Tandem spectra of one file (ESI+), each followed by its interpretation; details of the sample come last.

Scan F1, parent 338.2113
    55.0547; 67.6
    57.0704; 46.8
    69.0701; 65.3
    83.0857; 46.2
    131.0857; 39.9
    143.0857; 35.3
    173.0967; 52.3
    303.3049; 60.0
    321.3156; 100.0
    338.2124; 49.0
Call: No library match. No confident formula. By mass alone: 143.0857 C11H11+, 131.0857 C10H11+, 83.0857 C6H11+, 69.0701 C5H9+, 57.0704 C4H9+, 55.0547 C4H7+. Observed at 1109 s.

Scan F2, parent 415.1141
    113.0398; 3.3 [C6H6FO+]
    123.0241; 72.1 [C7H4FO+]
    123.0353; 20.3
    319.0768; 3.4
    415.1146; 100.0 [C26H17F2O3+ (precursor)]
Call: C26H17F2O3+; most likely C26H16F2O3 as [M+H]+. No structure assigned. Likely class: Benzene and substituted derivatives. Observed at 1128 s.
Chance of each structure for C26H16F2O3 [M+H]+: O=C(c1ccc(F)cc1)c1ccc(Oc2ccc(C(=O)c3ccc(F)cc3)cc2)cc1, p=0.49; O=C(c1ccc(Oc2ccc(C(=O)c3cccc(F)c3)cc2)cc1)c1cccc(F)c1, p=0.05; not listed, p=0.46

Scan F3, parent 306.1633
    57.0020; 4.8
    57.0704; 59.7 [C4H9+ from *C(C)(C)C]
    59.9909; 7.7 [CH2NS+]
    74.9580; 5.0
    78.9387; 5.7
    106.0652; 33.1 [C7H8N+]
    116.0526; 20.7 [C5H10NS+ (C11H14N2O lost)]
    201.1059; 100.0 [C9H17N2OS+ (C7H7N lost)]
    306.1624; 26.3 [C16H24N3OS+ (precursor)]
Call: Likely buprofezin, CC(C)N1C(=O)N(c2ccccc2)CSC1=NC(C)(C)C (C16H23N3OS, [M+H]+). Likely class: Azolidines. Observed at 1110 s.
Chance of each structure for C16H23N3OS [M+H]+: buprofezin, CC(C)N1C(=O)N(c2ccccc2)CSC1=NC(C)(C)C, p=0.83; not listed, p=0.17

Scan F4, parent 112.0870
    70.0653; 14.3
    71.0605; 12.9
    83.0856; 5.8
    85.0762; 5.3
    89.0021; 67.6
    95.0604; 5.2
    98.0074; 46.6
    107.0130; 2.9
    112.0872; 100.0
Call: C5H10N3+; most likely C5H9N3 as [M+H]+. No structure assigned. Observed at 1129 s.

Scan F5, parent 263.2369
    55.0547; 15.0 [C4H7+]
    67.0545; 52.1 [C5H7+ (C13H24O lost)]
    81.0700; 59.3 [C6H9+ (C12H22O lost)]
    91.0544; 15.1 [C7H7+ (C11H24O lost)]
    95.0858; 47.2 [C7H11+ (C11H20O lost)]
    109.1013; 22.1 [C8H13+ (C10H18O lost)]
    123.1170; 13.0 [C9H15+ (C9H16O lost)]
    165.1637; 15.4 [C12H21+ (C6H10O lost)]
    245.2270; 58.2 [C18H29+ (H2O lost)]
    263.2372; 100.0 [C18H31O+ (precursor)]
Call: Composition C18H31O+; not identified further. Likely class: Fatty Acyls. Observed at 1065 s.

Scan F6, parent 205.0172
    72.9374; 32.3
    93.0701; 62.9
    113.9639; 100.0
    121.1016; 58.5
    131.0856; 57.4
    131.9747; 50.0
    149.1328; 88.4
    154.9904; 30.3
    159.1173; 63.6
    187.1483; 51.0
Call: Likely iron adduct ion: FeC7H9N4+. A better scan would help confirm this. Observed at 1135 s.

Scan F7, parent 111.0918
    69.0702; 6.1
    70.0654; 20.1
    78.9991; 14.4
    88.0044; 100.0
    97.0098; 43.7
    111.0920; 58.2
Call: Best ion formula, uncertain: C6H11N2+. Much of the strong signal is not assigned to this ion. Observed at 1141 s.

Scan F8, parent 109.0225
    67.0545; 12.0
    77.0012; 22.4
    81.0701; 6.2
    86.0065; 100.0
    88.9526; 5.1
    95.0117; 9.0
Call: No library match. No confident formula. Observed at 1117 s.

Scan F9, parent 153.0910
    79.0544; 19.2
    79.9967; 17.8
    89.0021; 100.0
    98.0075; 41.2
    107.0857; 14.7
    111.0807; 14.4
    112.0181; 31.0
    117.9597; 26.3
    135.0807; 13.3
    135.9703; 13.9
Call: Best ion formula, uncertain: C9H13O2+. Much of the strong signal is not assigned to this ion. Observed at 1129 s.

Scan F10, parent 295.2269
    53.0390; 8.4 [C4H5+]
    55.0547; 8.2 [C4H7+]
    67.0545; 15.0 [C5H7+]
    69.0702; 12.3 [C5H9+]
    79.0544; 8.5 [C6H7+]
    81.0336; 25.1 [C5H5O+]
    81.0700; 12.6 [C6H9+]
    95.0493; 9.2 [C6H7O+]
    151.1123; 10.8 [C10H15O+ (C8H16O2 lost)]
    277.2166; 100.0 [C18H29O2+ (H2O lost)]
Call: A weak lead: FA 18:3;O, C18H30O3, [M+H]+. Observed at 1106 s.

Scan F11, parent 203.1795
    119.0856; 19.7 [C9H11+ (C6H12 lost)]
    133.1018; 6.1 [C10H13+ (C5H10 lost)]
    145.1011; 4.3 [C11H13+ (C4H10 lost)]
    147.1170; 33.7 [C11H15+ (C4H8 lost)]
    159.1174; 5.6 [C12H15+ (C3H8 lost)]
    168.9438; 3.0
    173.1325; 6.3 [C13H17+ (C2H6 lost)]
    175.1483; 4.6 [C13H19+ (C2H4 lost)]
    201.1643; 4.8
    203.1796; 100.0 [C15H23+ (precursor)]
Call: [M+H-H2O]+ of C15H24O; best candidate, uncertain: 2,6-di-tert-butyl-4-methylphenol, Cc1cc(C(C)(C)C)c(O)c(C(C)(C)C)c1. Observed at 1095 s.
Chance of each structure for C15H24O [M+H-H2O]+: 2,6-di-tert-butyl-4-methylphenol, Cc1cc(C(C)(C)C)c(O)c(C(C)(C)C)c1, p=0.56; not listed, p=0.44

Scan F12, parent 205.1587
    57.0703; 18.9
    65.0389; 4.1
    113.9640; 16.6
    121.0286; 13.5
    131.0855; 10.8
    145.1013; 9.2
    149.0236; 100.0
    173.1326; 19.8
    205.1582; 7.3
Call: Composition C14H21O+; not identified further. A better scan would help confirm this. Much of the strong signal is not assigned to this ion. Observed at 1120 s.

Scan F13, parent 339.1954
    55.0548; 44.1 [C4H7+]
    57.0704; 33.3 [C4H9+]
    69.0701; 36.4 [C5H9+]
    83.0856; 24.5 [C6H11+]
    105.0701; 28.4 [C8H9+]
    119.0857; 35.5 [C9H11+]
    161.0960; 81.2 [C11H13O+ (C11H14O2 lost)]
    304.3088; 29.0
    322.3192; 100.0
    339.1959; 40.7 [C22H27O3+ (precursor)]
Call: Composition C22H27O3+; not identified further. This ion alone may not settle the call. Observed at 1092 s.

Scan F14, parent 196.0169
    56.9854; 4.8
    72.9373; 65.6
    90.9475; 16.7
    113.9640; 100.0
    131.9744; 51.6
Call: Reads as inorganic or metal-containing ion. Observed at 1115 s.

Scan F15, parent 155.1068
    55.0547; 20.0 [C4H7+ (C5H8O2 lost)]
    59.0495; 6.5 [C3H7O+ (C6H8O lost)]
    67.0545; 100.0 [C5H7+ (C4H8O2 lost)]
    72.9374; 6.6
    81.0702; 18.5 [C6H9+ (C3H6O2 lost)]
    83.0856; 8.0 [C6H11+ (C3H4O2 lost)]
    109.1013; 31.6 [C8H13+ (CH2O2 lost)]
    113.9640; 8.8
    114.0916; 27.5
Call: C9H15O2+; most likely C9H14O2 as [M+H]+. No structure assigned. Observed at 1136 s.

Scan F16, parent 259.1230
    74.8934; 4.8
    167.0731; 73.9 [C12H9N+•]
    222.9321; 5.2
    259.1232; 100.0 [C18H15N2+ (precursor)]
Call: C18H15N2+; most likely C18H14N2 as [M+H]+. No structure assigned. Observed at 1085 s.
Chance of each structure for C18H14N2 [M+H]+: 4-carbazol-9-ylaniline, Nc1ccc(-n2c3ccccc3c3ccccc32)cc1, p=0.07; 2-(9H-carbazol-4-yl)aniline, Nc1ccccc1-c1cccc2[nH]c3ccccc3c12, p=0.05; not listed, p=0.88

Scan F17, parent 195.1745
    57.0703; 43.8 [C4H9+ (C9H14O lost)]
    69.0450; 4.4
    83.0493; 8.2 [C5H7O+ (C8H16 lost)]
    83.0606; 4.7
    95.0492; 4.1 [C6H7O+ (C7H16 lost)]
    110.0715; 16.5
    138.0664; 71.8
    139.1119; 86.5 [C9H15O+ (C4H8 lost)]
    167.0706; 6.4
    195.1746; 100.0 [C13H23O+ (precursor)]
Call: C13H23O+; most likely C13H22O as [M+H]+. No structure assigned. Observed at 1102 s.

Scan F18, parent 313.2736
    57.0340; 3.6 [C3H5O+]
    57.0703; 14.0 [C4H9+]
    60.0289; 2.2
    71.0856; 3.9 [C5H11+]
    81.0701; 2.0 [C6H9+]
    95.0855; 3.5 [C7H11+]
    122.0967; 2.9
    130.0645; 2.3
    257.2485; 2.1 [C16H33O2+ (C3H4O lost)]
    313.2735; 100.0 [C19H37O3+ (precursor)]
Call: Composition C19H37O3+; not identified further. Observed at 1119 s.

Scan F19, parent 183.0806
    95.0493; 11.4 [C6H7O+ (C7H4 lost)]
    105.0337; 100.0 [C7H5O+ benzoyl]
    113.9639; 6.8
    118.9679; 9.7
    141.9835; 5.6
    183.0807; 31.4 [C13H11O+ (precursor)]
Call: Likely Benzophenone, O=C(c1ccccc1)c1ccccc1 (C13H10O, [M+H]+). Likely class: Benzene and substituted derivatives. Observed at 1057 s.
Chance of each structure for C13H10O [M+H]+: Benzophenone, O=C(c1ccccc1)c1ccccc1, p=0.89; not listed, p=0.11

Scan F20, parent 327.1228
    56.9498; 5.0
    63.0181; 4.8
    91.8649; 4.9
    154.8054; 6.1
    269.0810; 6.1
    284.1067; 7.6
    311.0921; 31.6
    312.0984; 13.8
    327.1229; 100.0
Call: Composition C19H19O5+; not identified further. A better scan would help confirm this. Observed at 1132 s.

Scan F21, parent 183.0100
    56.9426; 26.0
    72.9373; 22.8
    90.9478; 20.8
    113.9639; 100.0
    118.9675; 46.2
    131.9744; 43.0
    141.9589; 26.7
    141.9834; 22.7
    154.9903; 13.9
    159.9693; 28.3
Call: Reads as inorganic or metal-containing ion. Observed at 1109 s.

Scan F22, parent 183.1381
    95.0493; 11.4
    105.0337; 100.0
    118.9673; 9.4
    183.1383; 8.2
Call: Best ion formula, uncertain: C11H19O2+. Much of the strong signal is not assigned to this ion. Observed at 1057 s.

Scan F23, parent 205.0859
    57.0703; 14.2 [C4H9+ from *CCCC]
    72.9374; 13.5
    113.9640; 34.0
    121.0285; 11.9 [C7H5O2+ from *c1ccccc1C(=O)O]
    131.0856; 10.8 [C10H11+ (C2H2O3 lost)]
    131.9743; 13.2
    145.1011; 9.1
    149.0235; 100.0 [C8H5O3+ from *C(=O)c1ccccc1C(=O)O]
    154.9899; 6.3
    173.1328; 23.5
Call: Likely Monobutyl phthalate, CCCCOC(=O)c1ccccc1C(=O)O (C12H14O4, [M+H-H2O]+). Likely class: Benzene and substituted derivatives. Observed at 1120 s.
Chance of each structure for C12H14O4 [M+H-H2O]+: Monobutyl phthalate, CCCCOC(=O)c1ccccc1C(=O)O, p=0.71; not listed, p=0.29

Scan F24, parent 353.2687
    67.0546; 43.9 [C5H7+]
    79.0545; 26.9 [C6H7+]
    81.0699; 37.8 [C6H9+]
    93.0698; 25.0 [C7H9+]
    95.0855; 23.1 [C7H11+]
    107.0857; 14.4 [C8H11+]
    243.2113; 26.7 [C18H27+ (C3H10O4 lost)]
    261.2216; 81.5 [C18H29O+ (C3H8O3 lost)]
    335.2579; 16.7 [C21H35O3+ (H2O lost)]
    353.2691; 100.0 [C21H37O4+ (precursor)]
Call: Probably MG 18:3, C21H36O4, as [M+H]+. Observed at 1137 s.

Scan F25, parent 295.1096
    105.0699; 24.0 [C8H9+ (C8H11ClO3 lost)]
    117.0701; 10.6 [C9H9+ (C7H11ClO3 lost)]
    129.0700; 10.5 [C10H9+ (C6H11ClO3 lost)]
    143.0857; 27.3 [C11H11+ (C5H9ClO3 lost)]
    157.1014; 19.1 [C12H13+ (C4H7ClO3 lost)]
    173.0963; 25.9 [C12H13O+ (C4H7ClO2 lost)]
    199.1122; 22.5 [C14H15O+ (C2H5ClO2 lost)]
    235.0890; 26.6 [C14H16ClO+ (C2H4O2 lost)]
    265.0993; 30.3 [C15H18ClO2+ (CH2O lost)]
    295.1100; 100.0 [C16H20ClO3+ (precursor)]
Call: Best ion formula, uncertain: C16H20ClO3+. Observed at 1086 s.

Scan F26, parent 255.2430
    54.0198; 3.5
    57.0702; 23.3 [C4H9+ (C11H22N2O lost)]
    92.0070; 4.1
    107.0584; 4.4
    130.1591; 52.5 [C8H20N+ (C7H11NO lost)]
    255.2432; 100.0 [C15H31N2O+ (precursor)]
Call: C15H31N2O+; most likely C15H30N2O as [M+H]+. No structure assigned. Likely class: Organic carbonic acids and derivatives. Observed at 1099 s.
Chance of each structure for C15H30N2O [M+H]+: 1-cyclohexyl-3-octylurea, CCCCCCCCNC(=O)NC1CCCCC1, p=0.26; 3-cyclohexyl-1,1-bis(2-methylpropyl)urea, CC(C)CN(CC(C)C)C(=O)NC1CCCCC1, p=0.08; 1,1-dibutyl-3-cyclohexylurea, CCCCN(CCCC)C(=O)NC1CCCCC1, p=0.05; not listed, p=0.61

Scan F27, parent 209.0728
    91.0544; 41.2 [C7H7+ (C5H7ClO lost)]
    105.0702; 96.5 [C8H9+ (C4H5ClO lost)]
    117.0701; 47.0 [C9H9+ (C3H5ClO lost)]
    117.9597; 52.3
    119.0857; 100.0 [C9H11+ (C3H3ClO lost)]
    131.0860; 11.8 [C10H11+ (C2H3ClO lost)]
    145.1014; 55.6 [C11H13+ (CHClO lost)]
    181.0783; 12.2 [C11H14Cl+ (CO lost)]
    191.0627; 43.1 [C12H12Cl+ (H2O lost)]
    209.0733; 99.7 [C12H14ClO+ (precursor)]
Call: Best ion formula, uncertain: C12H14ClO+. Observed at 1051 s.

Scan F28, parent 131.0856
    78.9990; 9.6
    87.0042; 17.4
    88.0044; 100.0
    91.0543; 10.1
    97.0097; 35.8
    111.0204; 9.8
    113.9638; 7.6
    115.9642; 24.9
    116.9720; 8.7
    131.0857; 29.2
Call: Best ion formula, uncertain: C10H11+. Much of the strong signal is not assigned to this ion. Observed at 1110 s.

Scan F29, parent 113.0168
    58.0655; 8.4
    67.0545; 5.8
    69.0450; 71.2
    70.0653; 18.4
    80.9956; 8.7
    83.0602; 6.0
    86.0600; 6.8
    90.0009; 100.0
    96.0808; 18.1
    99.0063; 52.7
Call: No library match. No confident formula. Observed at 1113 s.

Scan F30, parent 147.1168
    57.0703; 9.8 [C4H9+ (C7H6 lost)]
    64.9275; 23.8
    73.0286; 9.4
    91.0544; 10.9 [C7H7+ (C4H8 lost)]
    105.0701; 25.1 [C8H9+ (C3H6 lost)]
    105.9541; 5.9
    107.0856; 5.2 [C8H11+ (C3H4 lost)]
    119.0855; 42.1 [C9H11+ (C2H4 lost)]
    123.9646; 49.9
    147.1170; 100.0 [C11H15+ (precursor)]
Call: Composition C11H15+; not identified further. Observed at 1098 s.
Chance of each structure for C11H16O [M+H-H2O]+: p-tert-Butylbenzyl alcohol, CC(C)(C)c1ccc(CO)cc1, p=0.19; 2-tert-butyl-4-methylidenecyclohexa-2,5-dien-1-ol, C=C1C=CC(O)C(C(C)(C)C)=C1, p=0.05; not listed, p=0.76

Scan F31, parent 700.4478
    57.0704; 19.7 [C4H9+]
    61.0288; 8.2 [C2H5O2+]
    67.0545; 7.4 [C5H7+]
    71.0858; 11.0 [C5H11+]
    81.0701; 4.2 [C6H9+]
    85.0285; 8.0 [C4H5O2+]
    95.0857; 11.3 [C7H11+]
    267.2672; 8.7
    341.3055; 52.0 [C21H41O3+]
    359.3161; 100.0 [C21H43O4+]
Call: Best ion formula, uncertain: C33H66NO14+. Observed at 1138 s.

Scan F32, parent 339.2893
    55.0547; 66.5 [C4H7+]
    57.0703; 46.0 [C4H9+]
    69.0701; 63.9 [C5H9+]
    81.0701; 31.7 [C6H9+]
    83.0857; 43.4 [C6H11+]
    95.0855; 26.0 [C7H11+]
    161.0963; 43.5 [C11H13O+ (C10H26O2 lost)]
    304.3080; 48.5
    322.3186; 100.0
    339.2890; 37.8 [C21H39O3+ (precursor)]
Call: Composition C21H39O3+; not identified further. Observed at 1096 s.

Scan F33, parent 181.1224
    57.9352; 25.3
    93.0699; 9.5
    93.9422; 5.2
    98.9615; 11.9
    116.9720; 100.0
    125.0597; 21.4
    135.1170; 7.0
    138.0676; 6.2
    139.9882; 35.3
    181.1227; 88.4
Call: Composition C11H17O2+; not identified further. A better scan would help confirm this. Much of the strong signal is not assigned to this ion. Observed at 1080 s.

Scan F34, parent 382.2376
    143.0858; 35.9 [C11H11+]
    229.1012; 25.8
    230.1093; 31.3
    245.1325; 29.4
    289.1585; 74.2 [C21H21O+ (C3H11NO2 lost)]
    301.1591; 34.5 [C22H21O+ (C2H11NO2 lost)]
    303.1748; 61.8 [C22H23O+ (C2H9NO2 lost)]
    315.1748; 41.3 [C23H23O+ (CH9NO2 lost)]
    333.1851; 100.0 [C23H25O2+ (CH7NO lost)]
    382.2383; 44.6 [C24H32NO3+ (precursor)]
Call: Best ion formula, uncertain: C24H32NO3+. Observed at 1100 s.

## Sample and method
Species: Camellia sinensis
MS platform: Thermo Q-Exactive Focus
Study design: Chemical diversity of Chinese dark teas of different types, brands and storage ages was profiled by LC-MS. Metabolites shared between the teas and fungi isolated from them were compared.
Material: dark tea leaves
Time: 1 years storage
Treatment: Jin-jian tea
Factory: Sichuan Ya 'an Tea Factory Co. Ltd
Project: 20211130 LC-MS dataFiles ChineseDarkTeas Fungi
